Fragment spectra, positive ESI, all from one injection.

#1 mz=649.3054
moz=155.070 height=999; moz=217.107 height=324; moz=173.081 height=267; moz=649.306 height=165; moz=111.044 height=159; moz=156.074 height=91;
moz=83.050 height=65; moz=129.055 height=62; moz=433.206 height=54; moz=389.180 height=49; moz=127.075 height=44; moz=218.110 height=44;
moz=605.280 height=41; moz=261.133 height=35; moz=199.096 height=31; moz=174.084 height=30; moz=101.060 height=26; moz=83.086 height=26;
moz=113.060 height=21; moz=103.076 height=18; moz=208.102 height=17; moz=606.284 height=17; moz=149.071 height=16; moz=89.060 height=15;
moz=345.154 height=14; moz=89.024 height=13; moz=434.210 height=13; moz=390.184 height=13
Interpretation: Best ion formula, uncertain: C30H49O15+. (p = 0.66). RT 335 s.
Ranked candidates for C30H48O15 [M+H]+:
  O=C1CCCCC(=O)OCCOCCOC(=O)CCCCC(=O)OCCOCCOC(=O)CCCCC(=O)OCCOCCO1 (in silico) 22%
  something else 78%
Peak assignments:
  649.306 C30H49O15+ precursor
  605.280 C28H45O14+ (loss of C2H4O)
  433.206 C20H33O10+
  389.180 C18H29O9+
  217.107 C10H17O5+
  173.081 C8H13O4+
  129.055 C6H9O3+
  127.075 C7H11O2+
  111.044 C6H7O2+
  83.050 C5H7O+

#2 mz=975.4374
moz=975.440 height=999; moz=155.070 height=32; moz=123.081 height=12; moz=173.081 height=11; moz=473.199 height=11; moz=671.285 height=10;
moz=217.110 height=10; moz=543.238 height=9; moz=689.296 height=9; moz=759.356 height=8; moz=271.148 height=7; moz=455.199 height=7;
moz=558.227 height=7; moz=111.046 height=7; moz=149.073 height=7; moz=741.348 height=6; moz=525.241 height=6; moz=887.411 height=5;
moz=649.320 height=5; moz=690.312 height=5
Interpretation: Best ion formula, uncertain: C44H72NaO22+. This ion alone may not settle the call. (p = 0.67). RT 336 s.
Peak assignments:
  975.440 C44H72NaO22+ precursor
  759.356 C29H59O22+
  741.348 C31H58NaO18+
  689.296 C30H50NaO16+
  671.285 C30H48NaO15+
  543.238 C24H40NaO12+
  173.081 C8H13O4+
  123.081 C8H11O+
  111.046 C6H7O2+

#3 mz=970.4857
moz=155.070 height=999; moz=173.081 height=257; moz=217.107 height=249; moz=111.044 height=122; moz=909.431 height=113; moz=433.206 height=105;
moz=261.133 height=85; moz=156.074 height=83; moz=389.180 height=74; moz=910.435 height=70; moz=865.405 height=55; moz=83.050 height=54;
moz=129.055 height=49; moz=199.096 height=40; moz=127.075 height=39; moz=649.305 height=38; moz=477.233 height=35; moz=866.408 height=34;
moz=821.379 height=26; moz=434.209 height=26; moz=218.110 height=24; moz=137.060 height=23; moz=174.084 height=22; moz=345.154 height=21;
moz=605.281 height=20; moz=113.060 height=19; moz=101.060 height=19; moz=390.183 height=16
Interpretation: Best ion formula, uncertain: C44H76NO22+. (p = 0.70). RT 337 s.
Peak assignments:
  910.435 C41H68NO21+ (loss of C3H8O)
  909.431 C42H69O21+ (loss of C2H7NO)
  865.405 C40H65O20+
  433.206 C20H33O10+
  389.180 C18H29O9+
  261.133 C12H21O6+
  217.107 C10H17O5+
  199.096 C10H15O4+
  173.081 C8H13O4+
  129.055 C6H9O3+
  111.044 C6H7O2+
  83.050 C5H7O+

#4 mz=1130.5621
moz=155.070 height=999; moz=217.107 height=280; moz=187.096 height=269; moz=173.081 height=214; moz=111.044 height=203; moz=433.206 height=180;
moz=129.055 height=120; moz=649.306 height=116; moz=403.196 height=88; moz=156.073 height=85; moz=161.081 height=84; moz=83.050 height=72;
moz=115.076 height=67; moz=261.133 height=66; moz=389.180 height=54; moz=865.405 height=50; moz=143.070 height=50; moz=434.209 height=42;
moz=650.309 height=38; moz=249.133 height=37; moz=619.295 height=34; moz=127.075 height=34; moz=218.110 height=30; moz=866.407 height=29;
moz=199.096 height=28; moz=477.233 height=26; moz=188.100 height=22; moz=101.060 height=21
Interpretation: Best ion formula, uncertain: C51H88NO26+. (p = 0.51). RT 340 s.
Peak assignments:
  865.405 C40H65O20+
  649.306 C30H49O15+
  433.206 C20H33O10+
  403.196 C19H31O9+
  389.180 C18H29O9+
  261.133 C12H21O6+
  217.107 C10H17O5+
  187.096 C9H15O4+
  173.081 C8H13O4+
  161.081 C7H13O4+
  143.070 C7H11O3+
  129.055 C6H9O3+
  115.076 C6H11O2+
  111.044 C6H7O2+
  83.050 C5H7O+

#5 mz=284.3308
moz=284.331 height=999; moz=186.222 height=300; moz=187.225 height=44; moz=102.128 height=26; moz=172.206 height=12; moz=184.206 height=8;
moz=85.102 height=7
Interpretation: Best ion formula, uncertain: C19H42N+. (p = 0.77). RT 342 s.
Peak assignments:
  284.331 C19H42N+ precursor
  186.222 C12H28N+ (loss of C7H14)
  102.128 C6H16N+

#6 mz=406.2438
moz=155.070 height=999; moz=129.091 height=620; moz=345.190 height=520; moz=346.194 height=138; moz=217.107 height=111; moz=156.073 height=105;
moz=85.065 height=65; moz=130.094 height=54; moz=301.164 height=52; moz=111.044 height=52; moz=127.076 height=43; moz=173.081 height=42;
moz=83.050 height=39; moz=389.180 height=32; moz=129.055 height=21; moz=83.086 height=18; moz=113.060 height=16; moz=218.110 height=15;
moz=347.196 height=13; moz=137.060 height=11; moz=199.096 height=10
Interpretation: Formula candidates: C19H36NO8+ (score 0.33, explains 82%). RT 342 s.

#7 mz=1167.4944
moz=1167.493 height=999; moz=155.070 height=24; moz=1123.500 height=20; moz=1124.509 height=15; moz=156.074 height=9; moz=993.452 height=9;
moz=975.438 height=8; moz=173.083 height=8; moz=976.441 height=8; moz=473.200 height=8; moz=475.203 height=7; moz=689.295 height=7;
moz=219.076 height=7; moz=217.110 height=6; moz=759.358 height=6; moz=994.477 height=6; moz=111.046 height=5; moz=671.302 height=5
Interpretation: Neutral losses: CO2 to 1123.500. Fragments with one fitting formula: 111.046 C6H7O2+. RT 347 s.

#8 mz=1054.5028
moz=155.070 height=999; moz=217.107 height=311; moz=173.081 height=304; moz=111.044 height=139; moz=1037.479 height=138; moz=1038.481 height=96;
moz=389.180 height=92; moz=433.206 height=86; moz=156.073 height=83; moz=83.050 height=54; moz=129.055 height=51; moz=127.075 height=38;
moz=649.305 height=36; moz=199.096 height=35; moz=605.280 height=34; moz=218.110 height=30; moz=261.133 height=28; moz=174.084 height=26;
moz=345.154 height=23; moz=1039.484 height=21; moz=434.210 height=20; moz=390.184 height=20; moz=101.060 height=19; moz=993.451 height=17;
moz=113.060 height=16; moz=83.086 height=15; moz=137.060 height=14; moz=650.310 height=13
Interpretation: Best ion formula, uncertain: C48H80NO24+. (p = 0.69). RT 353 s.
Peak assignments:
  1038.481 C47H76NO24+ (loss of CH4)
  1037.479 C48H77O24+ (loss of NH3)
  433.206 C20H33O10+
  389.180 C18H29O9+
  217.107 C10H17O5+
  173.081 C8H13O4+
  129.055 C6H9O3+
  111.044 C6H7O2+
  83.050 C5H7O+

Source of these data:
Sample origin: Homo sapiens
MS platform: Q Exactive
Study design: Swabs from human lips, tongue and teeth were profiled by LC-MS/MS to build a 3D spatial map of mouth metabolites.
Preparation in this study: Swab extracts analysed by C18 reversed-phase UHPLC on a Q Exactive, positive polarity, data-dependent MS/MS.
Material: mouth swab
Method: C18 RP-UHPLC, Q Exactive, positive mode
Data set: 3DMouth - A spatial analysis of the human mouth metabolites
